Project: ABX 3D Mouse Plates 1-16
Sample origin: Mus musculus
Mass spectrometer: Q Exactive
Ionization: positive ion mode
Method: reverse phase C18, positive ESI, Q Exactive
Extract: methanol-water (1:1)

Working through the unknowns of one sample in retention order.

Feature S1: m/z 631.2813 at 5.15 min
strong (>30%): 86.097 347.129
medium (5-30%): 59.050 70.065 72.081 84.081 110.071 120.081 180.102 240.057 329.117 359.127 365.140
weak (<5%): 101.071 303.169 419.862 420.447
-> Small ions: 120.081 C8H10N+, 110.071 C5H8N3+, 86.097 C5H12N+, 84.081 C5H10N+, 72.081 C4H10N+, 70.065 C4H8N+, 59.050 C3H7O+. Often a marker: 86.097 (leucine or isoleucine immonium), 70.065 (proline immonium); isomers are possible. No confident formula. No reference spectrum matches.

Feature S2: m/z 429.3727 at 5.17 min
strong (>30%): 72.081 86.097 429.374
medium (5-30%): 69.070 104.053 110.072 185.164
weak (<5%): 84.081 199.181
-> Small ions: 86.097 C5H12N+, 72.081 C4H10N+, 69.070 C5H9+. Often a marker: 86.097 (leucine or isoleucine immonium); isomers are possible. No confident formula. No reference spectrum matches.

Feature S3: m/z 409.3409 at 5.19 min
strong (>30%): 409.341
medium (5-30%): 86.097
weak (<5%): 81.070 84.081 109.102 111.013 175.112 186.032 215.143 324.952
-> C22H46N2NaO3+; most likely C22H46N2O3 as [M+Na]+. No structure assigned. This ion alone may not settle the call. Confidence 0.89.
Peaks:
  m/z 81.070 C6H9+
  m/z 84.081 C5H10N+
  m/z 86.097 C5H12N+
  m/z 109.102 C8H13+
  m/z 175.112 C12H15O+
  m/z 409.341 precursor

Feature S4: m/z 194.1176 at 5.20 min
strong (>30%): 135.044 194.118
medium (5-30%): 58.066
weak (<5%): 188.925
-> [M]+ of C11H16NO2; best candidate, uncertain: (4-carboxyphenyl)methyl-trimethylazanium, C[N+](C)(C)Cc1ccc(C(=O)O)cc1. Confidence 0.57.
Candidates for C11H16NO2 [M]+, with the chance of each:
  (4-carboxyphenyl)methyl-trimethylazanium, C[N+](C)(C)Cc1ccc(C(=O)O)cc1, p=57%
  (3-carboxyphenyl)methyl-trimethylazanium, C[N+](C)(C)Cc1cccc(C(=O)O)c1, p=6%
  not listed, p=37%
Peaks:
  m/z 58.066 C3H8N+
  m/z 135.044 C8H7O2+
  m/z 194.118 precursor

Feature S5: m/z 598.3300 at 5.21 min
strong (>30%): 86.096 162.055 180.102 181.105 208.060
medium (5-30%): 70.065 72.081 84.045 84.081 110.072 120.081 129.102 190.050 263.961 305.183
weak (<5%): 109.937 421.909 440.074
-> Small ions: 129.102 C6H13N2O+, 120.081 C8H10N+, 86.096 C5H12N+, 84.081 C5H10N+, 84.045 C4H6NO+, 72.081 C4H10N+, 70.065 C4H8N+. Often a marker: 86.096 (leucine or isoleucine immonium), 84.081 (lysine or pipecolate immonium), 70.065 (proline immonium); isomers are possible. No confident formula. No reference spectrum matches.

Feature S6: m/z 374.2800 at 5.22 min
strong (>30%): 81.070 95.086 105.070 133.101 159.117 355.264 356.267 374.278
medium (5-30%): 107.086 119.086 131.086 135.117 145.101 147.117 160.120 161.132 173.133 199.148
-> Small ions: 173.133 C13H17+, 161.132 C12H17+, 159.117 C12H15+, 147.117 C11H15+, 145.101 C11H13+, 135.117 C10H15+, 133.101 C10H13+, 131.086 C10H11+, 119.086 C9H11+, 107.086 C8H11+, 105.070 C8H9+, 95.086 C7H11+, 81.070 C6H9+. No confident formula. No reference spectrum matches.

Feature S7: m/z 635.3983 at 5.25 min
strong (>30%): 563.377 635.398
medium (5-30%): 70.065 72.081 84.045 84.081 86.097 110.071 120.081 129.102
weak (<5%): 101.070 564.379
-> Small ions: 129.102 C6H13N2O+, 120.081 C8H10N+, 110.071 C5H8N3+, 86.097 C5H12N+, 84.081 C5H10N+, 84.045 C4H6NO+, 72.081 C4H10N+, 70.065 C4H8N+. Often a marker: 120.081 (phenylalanine immonium), 86.097 (leucine or isoleucine immonium), 84.081 (lysine or pipecolate immonium); isomers are possible. No confident formula. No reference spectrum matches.

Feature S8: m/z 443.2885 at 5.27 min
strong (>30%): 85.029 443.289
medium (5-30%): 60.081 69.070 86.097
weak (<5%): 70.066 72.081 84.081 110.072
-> Best ion formula, uncertain: C26H39N2O4+. This scan alone may not settle the call. Confidence 0.87.
Peaks:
  m/z 60.081 C3H10N+
  m/z 69.070 C5H9+
  m/z 70.066 C4H8N+
  m/z 72.081 C4H10N+
  m/z 84.081 C5H10N+
  m/z 85.029 C4H5O2+
  m/z 86.097 C5H12N+
  m/z 443.289 precursor

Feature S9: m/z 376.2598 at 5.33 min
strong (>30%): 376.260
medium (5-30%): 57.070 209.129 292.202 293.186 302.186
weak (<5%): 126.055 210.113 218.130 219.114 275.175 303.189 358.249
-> Likely CC(C)(C)C(=O)Nc1cc(NC(=O)C(C)(C)C)cc(NC(=O)C(C)(C)C)c1 (C21H33N3O3, [M+H]+). Class: Benzene and substituted derivatives. Confidence 0.76.
Candidates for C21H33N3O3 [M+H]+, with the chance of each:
  CC(C)(C)C(=O)Nc1cc(NC(=O)C(C)(C)C)cc(NC(=O)C(C)(C)C)c1, p=76%
  not listed, p=24%
Peaks:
  m/z 57.070 C4H9+
  m/z 126.055 C6H8NO2+
  m/z 209.129 C11H17N2O2+
  m/z 210.113 C11H16NO3+
  m/z 218.130 C12H16N3O+
  m/z 219.114 C12H15N2O2+
  m/z 275.175 C16H23N2O2+
  m/z 292.202 C16H26N3O2+
  m/z 293.186 C16H25N2O3+
  m/z 302.186 C17H24N3O2+
  m/z 358.249 C21H32N3O2+
  m/z 376.260 precursor

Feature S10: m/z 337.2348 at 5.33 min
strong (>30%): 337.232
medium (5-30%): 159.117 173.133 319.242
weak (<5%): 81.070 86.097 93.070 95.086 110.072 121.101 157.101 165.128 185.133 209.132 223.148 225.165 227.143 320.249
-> Small ions: 121.101 C9H13+, 95.086 C7H11+, 93.070 C7H9+, 86.097 C5H12N+, 81.070 C6H9+. No confident formula. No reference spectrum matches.

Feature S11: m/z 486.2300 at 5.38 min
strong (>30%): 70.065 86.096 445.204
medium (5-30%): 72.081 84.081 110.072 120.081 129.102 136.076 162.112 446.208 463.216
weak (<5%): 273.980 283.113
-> Small ions: 136.076 C8H10NO+, 120.081 C8H10N+, 86.096 C5H12N+, 84.081 C5H10N+, 72.081 C4H10N+, 70.065 C4H8N+. Often a marker: 86.096 (leucine or isoleucine immonium), 70.065 (proline immonium); isomers are possible. Formula candidates: C18H36N3O12+ (86% of fragment height). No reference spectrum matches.

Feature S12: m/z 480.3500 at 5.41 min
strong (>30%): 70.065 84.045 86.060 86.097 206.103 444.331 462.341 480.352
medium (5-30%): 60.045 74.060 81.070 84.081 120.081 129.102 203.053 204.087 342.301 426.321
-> C24H50NO8+; most likely C24H49NO8 as [M+H]+. No structure assigned. Confidence 0.84.
Peaks:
  m/z 60.045 C2H6NO+
  m/z 70.065 C4H8N+
  m/z 74.060 C3H8NO+
  m/z 81.070 C6H9+
  m/z 84.045 C4H6NO+
  m/z 84.081 C5H10N+
  m/z 86.060 C4H8NO+
  m/z 86.097 C5H12N+
  m/z 120.081 C8H10N+
  m/z 204.087 C8H14NO5+
  m/z 206.103 C8H16NO5+
  m/z 342.301 C20H40NO3+
  m/z 426.321 C24H44NO5+
  m/z 444.331 C24H46NO6+
  m/z 462.341 C24H48NO7+
  m/z 480.352 precursor

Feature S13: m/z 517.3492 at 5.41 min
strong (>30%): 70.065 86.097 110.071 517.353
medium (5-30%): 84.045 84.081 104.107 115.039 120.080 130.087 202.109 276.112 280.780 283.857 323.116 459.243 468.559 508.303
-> Small ions: 130.087 C6H12NO2+, 120.080 C8H10N+, 115.039 C5H7O3+, 110.071 C5H8N3+, 104.107 C5H14NO+, 86.097 C5H12N+, 84.081 C5H10N+, 84.045 C4H6NO+, 70.065 C4H8N+. Often a marker: 110.071 (histidine immonium), 86.097 (leucine or isoleucine immonium), 70.065 (proline immonium); isomers are possible. No confident formula. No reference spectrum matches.

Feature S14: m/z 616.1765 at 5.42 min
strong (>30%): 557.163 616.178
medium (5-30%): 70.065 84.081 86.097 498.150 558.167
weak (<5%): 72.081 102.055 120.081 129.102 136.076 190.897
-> Small ions: 129.102 C6H13N2O+, 120.081 C8H10N+, 102.055 C4H8NO2+, 86.097 C5H12N+, 84.081 C5H10N+, 72.081 C4H10N+, 70.065 C4H8N+. Often a marker: 86.097 (leucine or isoleucine immonium), 84.081 (lysine or pipecolate immonium), 70.065 (proline immonium); isomers are possible. Formula candidates: C28H30N3O13+ (76% of fragment height). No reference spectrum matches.

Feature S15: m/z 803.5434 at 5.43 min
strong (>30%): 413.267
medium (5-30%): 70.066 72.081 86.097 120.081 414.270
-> Small ions: 120.081 C8H10N+, 86.097 C5H12N+, 72.081 C4H10N+, 70.066 C4H8N+. Often a marker: 86.097 (leucine or isoleucine immonium); isomers are possible. No confident formula. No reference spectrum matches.

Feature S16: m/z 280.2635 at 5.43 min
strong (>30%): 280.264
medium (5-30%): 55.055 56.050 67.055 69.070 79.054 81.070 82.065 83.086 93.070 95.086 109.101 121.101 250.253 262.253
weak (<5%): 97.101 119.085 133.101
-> Tentatively the lipid SPB 18:2;O2 (C18H35NO2, [M+H-H2O]+). Confidence 0.67.
Peaks:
  m/z 55.055 C4H7+
  m/z 56.050 C3H6N+
  m/z 67.055 C5H7+
  m/z 69.070 C5H9+
  m/z 79.054 C6H7+
  m/z 81.070 C6H9+
  m/z 82.065 C5H8N+
  m/z 83.086 C6H11+
  m/z 93.070 C7H9+
  m/z 95.086 C7H11+
  m/z 97.101 C7H13+
  m/z 109.101 C8H13+
  m/z 119.085 C9H11+
  m/z 121.101 C9H13+
  m/z 133.101 C10H13+
  m/z 250.253 C17H32N+
  m/z 262.253 C18H32N+
  m/z 280.264 precursor

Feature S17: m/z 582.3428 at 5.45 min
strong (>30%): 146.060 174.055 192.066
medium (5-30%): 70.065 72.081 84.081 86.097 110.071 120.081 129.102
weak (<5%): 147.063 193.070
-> Best ion formula, uncertain: C34H48NO7+. Confidence 0.51.
Peaks:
  m/z 70.065 C4H8N+
  m/z 72.081 C4H10N+
  m/z 84.081 C5H10N+
  m/z 86.097 C5H12N+
  m/z 120.081 C8H10N+
  m/z 146.060 C9H8NO+
  m/z 174.055 C10H8NO2+
  m/z 192.066 C10H10NO3+

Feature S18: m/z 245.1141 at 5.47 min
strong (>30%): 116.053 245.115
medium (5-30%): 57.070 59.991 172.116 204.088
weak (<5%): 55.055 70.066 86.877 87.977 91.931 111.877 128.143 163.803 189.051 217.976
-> Best ion formula, uncertain: C11H21N2S2+. Confidence 0.84.
Peaks:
  m/z 55.055 C4H7+
  m/z 57.070 C4H9+
  m/z 59.991 CH2NS+
  m/z 70.066 C4H8N+
  m/z 116.053 C5H10NS+
  m/z 128.143 C8H18N+
  m/z 172.116 C9H18NS+
  m/z 189.051 C7H13N2S2+
  m/z 204.088 C9H18NS2+
  m/z 245.115 precursor

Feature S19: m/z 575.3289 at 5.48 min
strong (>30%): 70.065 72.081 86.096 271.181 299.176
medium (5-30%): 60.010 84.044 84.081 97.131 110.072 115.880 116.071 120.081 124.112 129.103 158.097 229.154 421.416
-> Small ions: 158.097 C11H12N+, 129.103 C6H13N2O+, 124.112 C8H14N+, 120.081 C8H10N+, 116.071 C5H10NO2+, 86.096 C5H12N+, 84.081 C5H10N+, 84.044 C4H6NO+, 72.081 C4H10N+, 70.065 C4H8N+. Often a marker: 86.096 (leucine or isoleucine immonium), 84.081 (lysine or pipecolate immonium), 70.065 (proline immonium); isomers are possible. Formula candidates: C29H48N2NaO8+ (81% of fragment height). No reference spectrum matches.

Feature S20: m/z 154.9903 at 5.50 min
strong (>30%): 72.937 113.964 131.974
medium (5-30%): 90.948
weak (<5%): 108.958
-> Reads as inorganic or metal-containing ion. Confidence 0.80.

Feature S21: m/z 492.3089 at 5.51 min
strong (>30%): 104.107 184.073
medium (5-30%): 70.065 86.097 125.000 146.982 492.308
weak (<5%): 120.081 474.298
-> Tentatively the lipid LPC 16:2 (C24H46NO7P, [M+H]+). Confidence 0.66.
Peaks:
  m/z 70.065 C4H8N+
  m/z 86.097 C5H12N+
  m/z 104.107 C5H14NO+
  m/z 120.081 C8H10N+
  m/z 125.000 C2H6O4P+
  m/z 184.073 C5H15NO4P+
  m/z 474.298 C24H45NO6P+
  m/z 492.308 precursor

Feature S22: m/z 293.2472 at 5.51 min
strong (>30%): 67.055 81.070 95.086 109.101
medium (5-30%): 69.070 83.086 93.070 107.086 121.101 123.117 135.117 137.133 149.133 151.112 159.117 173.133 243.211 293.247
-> Tentatively the lipid FA 18:3 methyl ester (C19H32O2, [M+H]+). Confidence 0.58.
Peaks:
  m/z 67.055 C5H7+
  m/z 69.070 C5H9+
  m/z 81.070 C6H9+
  m/z 83.086 C6H11+
  m/z 93.070 C7H9+
  m/z 95.086 C7H11+
  m/z 107.086 C8H11+
  m/z 109.101 C8H13+
  m/z 121.101 C9H13+
  m/z 123.117 C9H15+
  m/z 135.117 C10H15+
  m/z 137.133 C10H17+
  m/z 149.133 C11H17+
  m/z 151.112 C10H15O+
  m/z 159.117 C12H15+
  m/z 243.211 C18H27+
  m/z 293.247 precursor

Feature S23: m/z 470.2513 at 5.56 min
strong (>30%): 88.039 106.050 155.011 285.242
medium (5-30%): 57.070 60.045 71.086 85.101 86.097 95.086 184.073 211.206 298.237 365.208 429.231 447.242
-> Tentatively the lipid LPS 14:0 (C20H40NO9P, [M+H]+). Confidence 0.58.
Peaks:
  m/z 57.070 C4H9+
  m/z 60.045 C2H6NO+
  m/z 71.086 C5H11+
  m/z 85.101 C6H13+
  m/z 86.097 C5H12N+
  m/z 88.039 C3H6NO2+
  m/z 95.086 C7H11+
  m/z 106.050 C3H8NO3+
  m/z 155.011 C3H8O5P+
  m/z 184.073 C5H15NO4P+
  m/z 211.206 C14H27O+
  m/z 285.242 C17H33O3+
  m/z 298.237 C17H32NO3+
  m/z 365.208 C17H34O6P+

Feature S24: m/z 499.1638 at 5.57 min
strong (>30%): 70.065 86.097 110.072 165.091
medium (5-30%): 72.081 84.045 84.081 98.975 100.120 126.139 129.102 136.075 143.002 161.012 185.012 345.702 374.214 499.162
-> Small ions: 129.102 C6H13N2O+, 86.097 C5H12N+, 84.081 C5H10N+, 84.045 C4H6NO+, 72.081 C4H10N+, 70.065 C4H8N+. Often a marker: 86.097 (leucine or isoleucine immonium), 84.081 (lysine or pipecolate immonium), 70.065 (proline immonium); isomers are possible. No confident formula. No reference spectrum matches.

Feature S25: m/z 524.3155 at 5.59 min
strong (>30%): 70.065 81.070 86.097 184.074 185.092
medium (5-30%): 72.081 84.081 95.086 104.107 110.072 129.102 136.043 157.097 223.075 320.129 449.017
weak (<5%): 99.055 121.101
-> Small ions: 129.102 C6H13N2O+, 104.107 C5H14NO+, 95.086 C7H11+, 86.097 C5H12N+, 84.081 C5H10N+, 81.070 C6H9+, 72.081 C4H10N+, 70.065 C4H8N+. Often a marker: 104.107 (choline), 70.065 (proline immonium); isomers are possible. Formula candidates: C27H46N3O5S+ (92% of fragment height). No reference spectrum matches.
